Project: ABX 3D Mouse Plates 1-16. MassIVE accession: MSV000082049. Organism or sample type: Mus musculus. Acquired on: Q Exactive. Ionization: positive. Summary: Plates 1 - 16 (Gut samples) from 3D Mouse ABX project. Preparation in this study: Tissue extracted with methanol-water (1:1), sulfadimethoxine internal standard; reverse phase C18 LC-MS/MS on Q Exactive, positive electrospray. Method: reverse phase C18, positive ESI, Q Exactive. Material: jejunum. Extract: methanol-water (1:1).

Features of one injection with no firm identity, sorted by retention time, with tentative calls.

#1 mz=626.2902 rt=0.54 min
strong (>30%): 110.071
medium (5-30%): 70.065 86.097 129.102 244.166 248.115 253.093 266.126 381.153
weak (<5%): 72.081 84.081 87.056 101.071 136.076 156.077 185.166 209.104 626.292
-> Small ions: 110.071 C5H8N3+, 86.097 C5H12N+, 70.065 C4H8N+.

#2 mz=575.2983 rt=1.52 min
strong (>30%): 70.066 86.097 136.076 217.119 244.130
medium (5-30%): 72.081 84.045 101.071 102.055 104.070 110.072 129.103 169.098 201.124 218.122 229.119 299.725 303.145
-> Small ions: 169.098 C8H13N2O2+, 136.076 C8H10NO+, 110.072 C5H8N3+, 104.070 C4H10NO2+, 102.055 C4H8NO2+, 101.071 C4H9N2O+, 86.097 C5H12N+, 84.045 C4H6NO+, 72.081 C4H10N+, 70.066 C4H8N+.

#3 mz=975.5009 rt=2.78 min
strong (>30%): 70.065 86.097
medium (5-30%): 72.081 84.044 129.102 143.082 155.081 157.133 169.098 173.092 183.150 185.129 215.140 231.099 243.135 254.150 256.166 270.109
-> Small ions: 173.092 C7H13N2O3+, 155.081 C7H11N2O2+, 143.082 C6H11N2O2+, 86.097 C5H12N+, 84.044 C4H6NO+, 72.081 C4H10N+, 70.065 C4H8N+.

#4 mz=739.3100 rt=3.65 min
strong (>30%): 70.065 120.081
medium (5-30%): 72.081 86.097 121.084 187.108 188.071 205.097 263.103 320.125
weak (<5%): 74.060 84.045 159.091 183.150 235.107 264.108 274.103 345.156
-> Small ions: 120.081 C8H10N+, 86.097 C5H12N+, 72.081 C4H10N+, 70.065 C4H8N+. Ranked ion formulas (unconfirmed): C26H51N4O20+, score 0.11.

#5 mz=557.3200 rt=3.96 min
strong (>30%): 70.065 [C4H8N+] 86.097 [C5H12N+]
medium (5-30%): 72.081 [C4H10N+] 84.045 [C4H6NO+] 110.071 120.081 [C8H10N+] 129.102 136.076 [C8H10NO+] 557.315 [C29H46N2NaO7+ precursor]
weak (<5%): 56.050 84.081 [C5H10N+] 101.071 130.066 [C9H8N+] 130.086 132.102 [C6H14NO2+] 159.092 166.053 201.124
-> Ion C29H46N2NaO7+, likely [M+Na]+ of C29H46N2O7; structure open. Likely class: Steroids and steroid derivatives. Another ion of the same compound would help confirm this.

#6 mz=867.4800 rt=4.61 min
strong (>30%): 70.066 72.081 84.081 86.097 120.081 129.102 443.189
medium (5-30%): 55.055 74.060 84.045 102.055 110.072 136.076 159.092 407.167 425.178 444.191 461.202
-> Small ions: 159.092 C10H11N2+, 136.076 C8H10NO+, 120.081 C8H10N+, 110.072 C5H8N3+, 102.055 C4H8NO2+, 86.097 C5H12N+, 84.081 C5H10N+, 84.045 C4H6NO+, 74.060 C3H8NO+, 72.081 C4H10N+, 70.066 C4H8N+, 55.055 C4H7+.

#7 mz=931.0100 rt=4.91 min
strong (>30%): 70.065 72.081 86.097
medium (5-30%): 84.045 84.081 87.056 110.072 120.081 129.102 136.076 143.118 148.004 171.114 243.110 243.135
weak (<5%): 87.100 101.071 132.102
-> Small ions: 143.118 C7H15N2O+, 136.076 C8H10NO+, 120.081 C8H10N+, 110.072 C5H8N3+, 87.056 C3H7N2O+, 86.097 C5H12N+, 84.081 C5H10N+, 84.045 C4H6NO+, 72.081 C4H10N+, 70.065 C4H8N+.

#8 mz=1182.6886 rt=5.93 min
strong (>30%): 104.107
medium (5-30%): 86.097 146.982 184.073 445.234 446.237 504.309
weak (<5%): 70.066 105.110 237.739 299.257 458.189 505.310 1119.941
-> Small ions: 104.107 C5H14NO+, 86.097 C5H12N+.

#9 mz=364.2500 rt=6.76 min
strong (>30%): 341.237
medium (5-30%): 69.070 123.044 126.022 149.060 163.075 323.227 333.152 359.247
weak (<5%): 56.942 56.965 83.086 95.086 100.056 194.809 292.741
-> Small ions: 123.044 C7H7O2+, 69.070 C5H9+.
